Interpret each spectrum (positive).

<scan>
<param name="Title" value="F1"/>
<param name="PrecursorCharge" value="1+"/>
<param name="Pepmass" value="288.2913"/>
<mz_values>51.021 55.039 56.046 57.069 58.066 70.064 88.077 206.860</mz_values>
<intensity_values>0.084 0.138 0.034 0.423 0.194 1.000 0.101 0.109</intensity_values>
<label>"C4H3+" "" "" "C4H9+" "" "" "" ""</label>
</scan>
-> Ion formula probably C17H38NO2+. This scan alone may not settle the call. Confidence 0.74. Retention 2.1 min.

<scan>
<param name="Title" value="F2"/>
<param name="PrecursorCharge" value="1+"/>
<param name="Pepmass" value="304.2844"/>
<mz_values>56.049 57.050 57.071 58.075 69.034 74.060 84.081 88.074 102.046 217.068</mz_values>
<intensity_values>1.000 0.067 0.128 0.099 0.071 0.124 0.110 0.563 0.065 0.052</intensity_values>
<label>"C3H6N+" "" "" "" "C4H5O+" "C3H8NO+" "C5H10N+" "C4H10NO+" "" ""</label>
</scan>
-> Likely formula C17H37NO3 ([M+H]+, ion C17H38NO3+). Confidence 0.74. Retention 2.1 min.
Ranked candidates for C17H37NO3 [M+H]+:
  N,N-bis(2-hydroxyethyl)tridecan-1-amine oxide, CCCCCCCCCCCCC[N+]([O-])(CCO)CCO (0.12)
  CCCCCCCCCCCC[N+]([O-])(CCO)CCCO (in silico) (0.03)
  something else (0.85)

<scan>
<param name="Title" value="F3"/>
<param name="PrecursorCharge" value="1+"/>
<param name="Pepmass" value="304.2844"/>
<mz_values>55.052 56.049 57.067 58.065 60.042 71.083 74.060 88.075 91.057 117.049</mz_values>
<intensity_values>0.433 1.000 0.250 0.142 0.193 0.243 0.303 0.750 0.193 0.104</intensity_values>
<label>"" "C3H6N+" "" "C3H8N+" "" "" "C3H8NO+" "C4H10NO+" "" ""</label>
</scan>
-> Ion formula probably C17H38NO3+. This scan alone may not settle the call. Confidence 0.78. Retention 2.1 min.

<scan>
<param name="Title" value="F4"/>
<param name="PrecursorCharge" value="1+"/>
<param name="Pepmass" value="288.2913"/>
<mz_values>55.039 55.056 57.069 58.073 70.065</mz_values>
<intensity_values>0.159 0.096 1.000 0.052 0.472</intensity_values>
<label>"" "" "C4H9+" "" "C4H8N+"</label>
</scan>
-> Ion formula probably C17H38NO2+. Confidence 0.78. Retention 2.1 min.
Ranked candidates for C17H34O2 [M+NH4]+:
  Isopropyl myristate, CCCCCCCCCCCCCC(=O)OC(C)C (0.14)
  7-Methyloctyl octanoate, CCCCCCCC(=O)OCCCCCCC(C)C (0.06)
  Nonyl octanoate, CCCCCCCCCOC(=O)CCCCCCC (0.05)
  octyl 7-methyloctanoate, CCCCCCCCOC(=O)CCCCCC(C)C (0.05)
  something else (0.70)

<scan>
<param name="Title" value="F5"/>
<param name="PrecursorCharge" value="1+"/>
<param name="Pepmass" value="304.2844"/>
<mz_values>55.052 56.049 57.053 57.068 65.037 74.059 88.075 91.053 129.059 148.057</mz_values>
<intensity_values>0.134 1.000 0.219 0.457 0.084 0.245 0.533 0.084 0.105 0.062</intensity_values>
<label>"" "C3H6N+" "" "C4H9+" "C5H5+" "C3H8NO+" "C4H10NO+" "C7H7+" "" ""</label>
</scan>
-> Likely formula C17H37NO3 ([M+H]+, ion C17H38NO3+). Confidence 0.75. Retention 2.1 min.
Ranked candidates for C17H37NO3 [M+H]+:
  N,N-bis(2-hydroxyethyl)tridecan-1-amine oxide, CCCCCCCCCCCCC[N+]([O-])(CCO)CCO (0.12)
  CCCCCCCCCCCC[N+]([O-])(CCO)CCCO (in silico) (0.03)
  something else (0.85)

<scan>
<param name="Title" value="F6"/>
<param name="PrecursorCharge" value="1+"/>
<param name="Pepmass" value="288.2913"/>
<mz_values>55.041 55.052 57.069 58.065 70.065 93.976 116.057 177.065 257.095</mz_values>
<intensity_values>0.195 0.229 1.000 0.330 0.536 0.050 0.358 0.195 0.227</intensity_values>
<label>"" "" "C4H9+" "C3H8N+" "C4H8N+" "" "" "" ""</label>
</scan>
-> Ion formula probably C17H38NO2+. Confidence 0.78. Retention 2.1 min.
Ranked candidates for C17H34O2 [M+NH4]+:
  Isopropyl myristate, CCCCCCCCCCCCCC(=O)OC(C)C (0.14)
  7-Methyloctyl octanoate, CCCCCCCC(=O)OCCCCCCC(C)C (0.06)
  Nonyl octanoate, CCCCCCCCCOC(=O)CCCCCCC (0.05)
  octyl 7-methyloctanoate, CCCCCCCCOC(=O)CCCCCC(C)C (0.05)
  something else (0.70)

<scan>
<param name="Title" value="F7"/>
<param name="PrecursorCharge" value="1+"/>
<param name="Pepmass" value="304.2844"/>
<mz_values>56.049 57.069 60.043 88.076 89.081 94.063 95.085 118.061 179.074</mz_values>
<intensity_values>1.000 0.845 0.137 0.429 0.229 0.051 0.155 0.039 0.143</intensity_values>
<label>"C3H6N+" "C4H9+" "" "C4H10NO+" "" "C6H8N+" "C7H11+" "" ""</label>
</scan>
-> Ion formula probably C17H38NO3+. Confidence 0.80. Retention 2.1 min.
Ranked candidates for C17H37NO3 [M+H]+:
  CCCCCCCCCCCCOCN(CCO)CCO (in silico) (0.06)
  N,N-bis(2-hydroxyethyl)tridecan-1-amine oxide, CCCCCCCCCCCCC[N+]([O-])(CCO)CCO (0.05)
  3-[dodecyl(2-hydroxyethyl)amino]propane-1,2-diol, CCCCCCCCCCCCN(CCO)CC(O)CO (0.03)
  something else (0.86)

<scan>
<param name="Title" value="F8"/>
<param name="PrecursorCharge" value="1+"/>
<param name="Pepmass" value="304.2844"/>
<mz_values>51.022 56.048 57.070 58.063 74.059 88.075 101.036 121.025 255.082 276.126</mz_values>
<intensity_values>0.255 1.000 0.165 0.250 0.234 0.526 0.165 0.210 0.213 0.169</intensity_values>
<label>"C4H3+" "C3H6N+" "C4H9+" "C3H8N+" "C3H8NO+" "C4H10NO+" "" "" "" ""</label>
</scan>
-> Likely formula C17H37NO3 ([M+H]+, ion C17H38NO3+). Confidence 0.72. Retention 2.1 min.
Ranked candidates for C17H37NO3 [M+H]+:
  N,N-bis(2-hydroxyethyl)tridecan-1-amine oxide, CCCCCCCCCCCCC[N+]([O-])(CCO)CCO (0.12)
  CCCCCCCCCCCC[N+]([O-])(CCO)CCCO (in silico) (0.03)
  something else (0.85)

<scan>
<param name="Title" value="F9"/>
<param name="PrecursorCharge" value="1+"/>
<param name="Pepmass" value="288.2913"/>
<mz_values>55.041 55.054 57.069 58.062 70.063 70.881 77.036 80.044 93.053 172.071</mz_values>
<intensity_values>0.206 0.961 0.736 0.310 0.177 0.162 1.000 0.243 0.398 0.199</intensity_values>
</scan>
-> Composition C17H38NO2+; not identified further. This scan alone may not settle the call. Some main peaks are unassigned, so the spectrum may be mixed. Retention 2.1 min.

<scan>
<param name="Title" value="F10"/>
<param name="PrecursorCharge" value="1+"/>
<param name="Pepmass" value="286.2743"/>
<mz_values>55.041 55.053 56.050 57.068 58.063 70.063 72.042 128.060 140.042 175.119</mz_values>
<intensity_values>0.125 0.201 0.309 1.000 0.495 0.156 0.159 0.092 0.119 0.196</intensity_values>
<label>"" "C4H7+" "C3H6N+" "C4H9+" "" "" "" "" "" ""</label>
</scan>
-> Likely formula C17H35NO2 ([M+H]+, ion C17H36NO2+). This scan alone may not settle the call. Confidence 0.71. Retention 2.1 min.

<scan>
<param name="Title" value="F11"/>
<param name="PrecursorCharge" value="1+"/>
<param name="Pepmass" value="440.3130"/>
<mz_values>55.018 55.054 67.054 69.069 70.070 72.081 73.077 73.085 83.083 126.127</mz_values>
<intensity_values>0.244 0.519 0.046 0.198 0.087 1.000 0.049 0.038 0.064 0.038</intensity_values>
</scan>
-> Tentative formulas, best first: C28H42NO3+ (72% of fragment height); C21H47NO6P+ (74% of fragment height). Top candidate: [M+H]+ of C28H41NO3. If C28H42NO3+: assigned ions: 72.081 C4H10N+, 69.069 C5H9+, 67.054 C5H7+, 55.054 C4H7+, 55.018 C3H3O+. Retention 2.1 min.

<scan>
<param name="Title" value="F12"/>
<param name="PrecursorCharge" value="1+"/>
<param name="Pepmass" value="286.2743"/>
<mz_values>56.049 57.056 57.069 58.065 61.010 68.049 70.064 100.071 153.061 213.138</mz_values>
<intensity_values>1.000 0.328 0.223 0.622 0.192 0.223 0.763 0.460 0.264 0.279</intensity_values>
<label>"C3H6N+" "" "C4H9+" "C3H8N+" "" "C4H6N+" "C4H8N+" "" "" ""</label>
</scan>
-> Ion formula probably C17H36NO2+. Confidence 0.55. Retention 2.1 min.

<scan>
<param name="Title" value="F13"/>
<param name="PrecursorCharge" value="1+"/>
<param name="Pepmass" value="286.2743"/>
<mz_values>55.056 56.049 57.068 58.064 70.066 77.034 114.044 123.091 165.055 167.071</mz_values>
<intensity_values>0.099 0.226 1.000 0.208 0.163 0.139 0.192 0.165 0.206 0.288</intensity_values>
<label>"" "C3H6N+" "C4H9+" "C3H8N+" "C4H8N+" "" "" "" "" ""</label>
</scan>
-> Ion formula probably C17H36NO2+. Confidence 0.68. Retention 2.1 min.

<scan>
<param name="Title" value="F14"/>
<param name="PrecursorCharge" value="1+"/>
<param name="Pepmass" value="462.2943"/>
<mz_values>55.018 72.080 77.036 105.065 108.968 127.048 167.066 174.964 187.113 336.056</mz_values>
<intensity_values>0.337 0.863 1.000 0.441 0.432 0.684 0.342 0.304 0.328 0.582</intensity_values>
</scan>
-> Ion formula probably C23H45NO6P+. Another ion of the same compound would help confirm this. Retention 2.1 min.

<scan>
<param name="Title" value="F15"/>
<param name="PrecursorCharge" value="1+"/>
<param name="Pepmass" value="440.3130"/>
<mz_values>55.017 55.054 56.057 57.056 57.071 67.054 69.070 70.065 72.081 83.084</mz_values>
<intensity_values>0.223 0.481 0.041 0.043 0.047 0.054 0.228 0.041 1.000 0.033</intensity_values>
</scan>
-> Tentative formulas, best first: C28H42NO3+ (81% of fragment height); C21H47NO6P+ (81% of fragment height). Top candidate: [M+H]+ of C28H41NO3. If C28H42NO3+: assigned ions: 72.081 C4H10N+, 70.065 C4H8N+, 69.070 C5H9+, 67.054 C5H7+, 57.071 C4H9+, 55.054 C4H7+, 55.017 C3H3O+. Retention 2.1 min.

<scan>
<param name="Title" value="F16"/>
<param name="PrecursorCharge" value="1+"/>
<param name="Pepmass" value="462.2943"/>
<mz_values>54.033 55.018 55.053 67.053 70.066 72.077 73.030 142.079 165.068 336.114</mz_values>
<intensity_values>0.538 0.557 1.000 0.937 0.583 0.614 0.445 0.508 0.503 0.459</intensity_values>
<label>"C3H4N+" "C3H3O+" "C4H7+" "C5H7+" "C4H8N+" "" "C3H5O2+" "" "" ""</label>
</scan>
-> Ion formula probably C23H45NO6P+. Another ion of the same compound would help confirm this. Confidence 0.61. Retention 2.1 min.

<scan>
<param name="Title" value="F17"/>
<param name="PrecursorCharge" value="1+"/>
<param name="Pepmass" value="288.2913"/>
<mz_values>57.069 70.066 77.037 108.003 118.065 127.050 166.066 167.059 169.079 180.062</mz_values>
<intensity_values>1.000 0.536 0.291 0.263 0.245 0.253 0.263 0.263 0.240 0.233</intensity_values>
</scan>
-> Composition C17H38NO2+; not identified further. This scan alone may not settle the call. Some main peaks are unassigned, so the spectrum may be mixed. Retention 2.1 min.

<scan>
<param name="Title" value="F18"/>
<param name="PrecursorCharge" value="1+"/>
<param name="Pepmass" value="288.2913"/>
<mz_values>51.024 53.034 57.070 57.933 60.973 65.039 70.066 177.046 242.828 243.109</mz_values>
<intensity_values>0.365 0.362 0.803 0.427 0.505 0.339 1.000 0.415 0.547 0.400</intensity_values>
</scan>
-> Composition C17H38NO2+; not identified further. This scan alone may not settle the call. Some main peaks are unassigned, so the spectrum may be mixed. Retention 2.2 min.

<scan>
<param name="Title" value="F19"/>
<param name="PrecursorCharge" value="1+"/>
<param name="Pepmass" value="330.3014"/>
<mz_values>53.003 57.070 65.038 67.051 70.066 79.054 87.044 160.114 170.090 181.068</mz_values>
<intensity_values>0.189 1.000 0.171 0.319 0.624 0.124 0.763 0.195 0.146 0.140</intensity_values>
<label>"C3HO+" "C4H9+" "C5H5+" "" "C4H8N+" "C6H7+" "C4H7O2+" "" "" ""</label>
</scan>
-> Ion formula probably C19H40NO3+. Confidence 0.57. Retention 2.2 min.

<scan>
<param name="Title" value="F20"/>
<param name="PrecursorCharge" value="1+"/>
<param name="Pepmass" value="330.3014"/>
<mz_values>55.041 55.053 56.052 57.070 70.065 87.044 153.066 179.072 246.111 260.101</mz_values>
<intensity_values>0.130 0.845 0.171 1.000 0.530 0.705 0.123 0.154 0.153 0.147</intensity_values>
<label>"" "C4H7+" "" "C4H9+" "C4H8N+" "C4H7O2+" "" "" "" ""</label>
</scan>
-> Ion formula probably C19H40NO3+. Confidence 0.57. Retention 2.2 min.

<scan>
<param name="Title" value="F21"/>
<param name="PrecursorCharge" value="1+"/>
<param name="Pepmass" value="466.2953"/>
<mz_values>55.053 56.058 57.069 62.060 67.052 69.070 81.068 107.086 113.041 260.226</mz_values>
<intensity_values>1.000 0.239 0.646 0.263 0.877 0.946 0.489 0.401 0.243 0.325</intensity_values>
<label>"C4H7+" "" "C4H9+" "C2H8NO+" "C5H7+" "C5H9+" "C6H9+" "C8H11+" "" ""</label>
</scan>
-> Likely formula C22H44NO7P ([M+H]+, ion C22H45NO7P+). This scan alone may not settle the call. Confidence 0.71. Retention 2.2 min.

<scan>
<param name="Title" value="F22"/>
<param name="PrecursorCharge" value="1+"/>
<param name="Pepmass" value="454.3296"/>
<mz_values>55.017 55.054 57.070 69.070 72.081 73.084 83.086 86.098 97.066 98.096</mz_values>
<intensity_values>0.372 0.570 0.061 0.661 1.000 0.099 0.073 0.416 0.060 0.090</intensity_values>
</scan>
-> Tentative formulas, best first: C29H44NO3+ (90% of fragment height). Top candidate: [M+H]+ of C29H43NO3. If C29H44NO3+: assigned ions: 98.096 C6H12N+, 97.066 C6H9O+, 86.098 C5H12N+, 83.086 C6H11+, 72.081 C4H10N+, 69.070 C5H9+, 57.070 C4H9+, 55.054 C4H7+, 55.017 C3H3O+. Retention 2.2 min.

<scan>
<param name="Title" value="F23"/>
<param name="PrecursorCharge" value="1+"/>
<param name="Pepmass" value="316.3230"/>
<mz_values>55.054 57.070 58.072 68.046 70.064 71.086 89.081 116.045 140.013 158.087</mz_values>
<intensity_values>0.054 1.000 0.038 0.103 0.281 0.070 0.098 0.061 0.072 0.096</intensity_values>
<label>"C4H7+" "C4H9+" "" "" "C4H8N+" "C5H11+" "" "" "" ""</label>
</scan>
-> Tentatively 2-[2-hydroxyethyl(pentadecyl)amino]ethanol, CCCCCCCCCCCCCCCN(CCO)CCO or a related isomer (C19H41NO2, [M+H]+). Likely class: Organonitrogen compounds. Confidence 0.53. Retention 2.2 min.
Ranked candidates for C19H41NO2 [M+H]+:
  2-[2-hydroxyethyl(pentadecyl)amino]ethanol, CCCCCCCCCCCCCCCN(CCO)CCO (0.53)
  something else (0.47)

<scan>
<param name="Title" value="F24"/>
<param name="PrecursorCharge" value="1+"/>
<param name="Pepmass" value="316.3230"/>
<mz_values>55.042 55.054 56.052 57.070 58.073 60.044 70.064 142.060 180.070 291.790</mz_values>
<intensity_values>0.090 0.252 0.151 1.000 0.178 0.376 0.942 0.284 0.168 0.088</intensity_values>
<label>"" "C4H7+" "" "C4H9+" "" "C2H6NO+" "C4H8N+" "" "" ""</label>
</scan>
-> Tentatively 2-[2-hydroxyethyl(pentadecyl)amino]ethanol, CCCCCCCCCCCCCCCN(CCO)CCO or a related isomer (C19H41NO2, [M+H]+). Likely class: Organonitrogen compounds. Confidence 0.53. Retention 2.2 min.
Ranked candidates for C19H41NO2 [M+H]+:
  2-[2-hydroxyethyl(pentadecyl)amino]ethanol, CCCCCCCCCCCCCCCN(CCO)CCO (0.53)
  something else (0.47)

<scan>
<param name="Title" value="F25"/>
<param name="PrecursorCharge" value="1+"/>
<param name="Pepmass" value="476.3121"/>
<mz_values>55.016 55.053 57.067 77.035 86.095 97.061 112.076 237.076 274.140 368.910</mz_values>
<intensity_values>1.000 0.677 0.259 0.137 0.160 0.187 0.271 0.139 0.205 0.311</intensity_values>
<label>"C3H3O+" "C4H7+" "" "" "" "" "" "" "C9H25NO6P+" ""</label>
</scan>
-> Ion formula probably C24H47NO6P+. This scan alone may not settle the call. Confidence 0.73. Retention 2.2 min.

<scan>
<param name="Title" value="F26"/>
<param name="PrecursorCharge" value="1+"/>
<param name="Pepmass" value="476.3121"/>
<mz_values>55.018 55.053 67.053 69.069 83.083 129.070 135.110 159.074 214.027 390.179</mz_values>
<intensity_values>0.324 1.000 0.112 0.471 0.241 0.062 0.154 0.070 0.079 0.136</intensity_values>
<label>"C3H3O+" "C4H7+" "C5H7+" "C5H9+" "" "C10H9+" "" "" "" ""</label>
</scan>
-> Likely formula C24H43O6P ([M+NH4]+, ion C24H47NO6P+). Confidence 0.74. Retention 2.2 min.
Ranked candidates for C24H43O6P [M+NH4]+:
  bis(9-prop-2-enoyloxynonyl)phosphinic acid, C=CC(=O)OCCCCCCCCCP(=O)(O)CCCCCCCCCOC(=O)C=C (0.46)
  something else (0.54)

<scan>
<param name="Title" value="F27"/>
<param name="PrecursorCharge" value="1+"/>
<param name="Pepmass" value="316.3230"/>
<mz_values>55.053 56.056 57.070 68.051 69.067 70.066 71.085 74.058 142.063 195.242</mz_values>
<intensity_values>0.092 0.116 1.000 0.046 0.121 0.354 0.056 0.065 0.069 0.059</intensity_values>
<label>"C4H7+" "" "C4H9+" "" "" "C4H8N+" "C5H11+" "" "" ""</label>
</scan>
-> Composition C19H42NO2+; not identified further. This scan alone may not settle the call. Confidence 0.91. Retention 2.2 min.
Ranked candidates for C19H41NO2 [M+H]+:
  2-[2-hydroxyethyl(pentadecyl)amino]ethanol, CCCCCCCCCCCCCCCN(CCO)CCO (0.21)
  something else (0.79)

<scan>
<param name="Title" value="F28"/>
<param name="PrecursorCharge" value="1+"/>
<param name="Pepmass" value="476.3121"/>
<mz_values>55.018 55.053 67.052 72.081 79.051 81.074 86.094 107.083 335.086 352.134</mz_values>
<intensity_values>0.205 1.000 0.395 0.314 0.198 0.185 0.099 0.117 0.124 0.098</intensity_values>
<label>"C3H3O+" "C4H7+" "" "" "" "" "" "" "" ""</label>
</scan>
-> Ion formula probably C24H47NO6P+. This scan alone may not settle the call. Confidence 0.73. Retention 2.2 min.

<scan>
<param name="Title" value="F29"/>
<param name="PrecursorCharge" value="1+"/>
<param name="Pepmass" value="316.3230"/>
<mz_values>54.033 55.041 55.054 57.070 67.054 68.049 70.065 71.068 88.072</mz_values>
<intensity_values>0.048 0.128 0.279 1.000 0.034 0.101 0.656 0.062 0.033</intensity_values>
<label>"C3H4N+" "" "C4H7+" "C4H9+" "" "C4H6N+" "C4H8N+" "" ""</label>
</scan>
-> Tentatively 2-[2-hydroxyethyl(pentadecyl)amino]ethanol, CCCCCCCCCCCCCCCN(CCO)CCO or a related isomer (C19H41NO2, [M+H]+). Likely class: Organonitrogen compounds. Confidence 0.55. Retention 2.2 min.
Ranked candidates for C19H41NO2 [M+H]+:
  2-[2-hydroxyethyl(pentadecyl)amino]ethanol, CCCCCCCCCCCCCCCN(CCO)CCO (0.55)
  something else (0.45)

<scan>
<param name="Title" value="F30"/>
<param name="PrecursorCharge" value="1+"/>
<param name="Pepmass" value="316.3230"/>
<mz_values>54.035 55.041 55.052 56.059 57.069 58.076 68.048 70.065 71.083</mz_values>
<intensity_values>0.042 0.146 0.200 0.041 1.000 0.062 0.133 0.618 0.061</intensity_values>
<label>"C3H4N+" "" "" "" "C4H9+" "" "C4H6N+" "C4H8N+" ""</label>
</scan>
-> Tentatively 2-[2-hydroxyethyl(pentadecyl)amino]ethanol, CCCCCCCCCCCCCCCN(CCO)CCO or a related isomer (C19H41NO2, [M+H]+). Likely class: Organonitrogen compounds. Confidence 0.56. Retention 2.2 min.
Ranked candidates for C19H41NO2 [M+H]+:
  2-[2-hydroxyethyl(pentadecyl)amino]ethanol, CCCCCCCCCCCCCCCN(CCO)CCO (0.56)
  something else (0.44)

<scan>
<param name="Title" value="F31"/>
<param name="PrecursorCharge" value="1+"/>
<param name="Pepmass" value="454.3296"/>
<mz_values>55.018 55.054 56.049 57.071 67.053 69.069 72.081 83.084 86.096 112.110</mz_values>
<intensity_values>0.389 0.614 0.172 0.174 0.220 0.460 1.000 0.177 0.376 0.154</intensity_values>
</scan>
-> Tentative formulas, best first: C29H44NO3+ (75% of fragment height); C22H49NO6P+ (75% of fragment height). Top candidate: [M+H]+ of C29H43NO3. If C29H44NO3+: main product ions: 86.096 C5H12N+, 83.084 C6H11+, 72.081 C4H10N+, 69.069 C5H9+, 67.053 C5H7+, 56.049 C3H6N+, 55.054 C4H7+, 55.018 C3H3O+. Retention 2.2 min.

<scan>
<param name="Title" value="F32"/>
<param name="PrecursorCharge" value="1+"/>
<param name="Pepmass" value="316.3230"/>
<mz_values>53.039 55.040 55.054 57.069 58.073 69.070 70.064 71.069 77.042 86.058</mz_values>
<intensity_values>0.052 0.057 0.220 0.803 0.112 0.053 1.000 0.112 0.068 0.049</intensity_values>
<label>"C4H5+" "" "C4H7+" "C4H9+" "" "C5H9+" "C4H8N+" "" "" "C4H8NO+"</label>
</scan>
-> Tentatively 2-[2-hydroxyethyl(pentadecyl)amino]ethanol, CCCCCCCCCCCCCCCN(CCO)CCO or a related isomer (C19H41NO2, [M+H]+). Likely class: Organonitrogen compounds. Confidence 0.55. Retention 2.2 min.
Ranked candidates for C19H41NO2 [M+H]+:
  2-[2-hydroxyethyl(pentadecyl)amino]ethanol, CCCCCCCCCCCCCCCN(CCO)CCO (0.55)
  something else (0.45)

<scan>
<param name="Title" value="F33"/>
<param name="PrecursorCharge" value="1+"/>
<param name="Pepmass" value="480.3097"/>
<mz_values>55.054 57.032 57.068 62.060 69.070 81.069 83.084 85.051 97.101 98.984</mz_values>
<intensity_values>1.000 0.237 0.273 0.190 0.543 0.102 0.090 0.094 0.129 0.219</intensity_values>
<label>"C4H7+" "C3H5O+" "C4H9+" "C2H8NO+" "C5H9+" "C6H9+" "C6H11+" "" "C7H13+" "H4O4P+"</label>
</scan>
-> Probably LPE 18:1, C23H46NO7P, as [M+H]+. Confidence 0.78. Retention 2.3 min.

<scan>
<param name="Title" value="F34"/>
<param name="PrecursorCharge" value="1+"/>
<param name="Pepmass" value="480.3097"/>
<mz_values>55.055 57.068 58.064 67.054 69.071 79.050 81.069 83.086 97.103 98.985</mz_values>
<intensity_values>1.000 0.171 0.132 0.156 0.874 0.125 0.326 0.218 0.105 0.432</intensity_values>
<label>"C4H7+" "C4H9+" "C3H8N+" "C5H7+" "C5H9+" "" "C6H9+" "C6H11+" "" "H4O4P+"</label>
</scan>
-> Probably LPE 18:1, C23H46NO7P, as [M+H]+. Confidence 0.79. Retention 2.3 min.

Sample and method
Species: Antarctic bacteria
Instrument: Agilent QTOF
Preparation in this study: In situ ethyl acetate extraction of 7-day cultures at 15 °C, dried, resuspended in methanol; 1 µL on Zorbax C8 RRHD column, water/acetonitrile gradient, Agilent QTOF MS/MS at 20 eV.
Medium: YES
Treatment: lipopolysaccharide (LPS)
Study: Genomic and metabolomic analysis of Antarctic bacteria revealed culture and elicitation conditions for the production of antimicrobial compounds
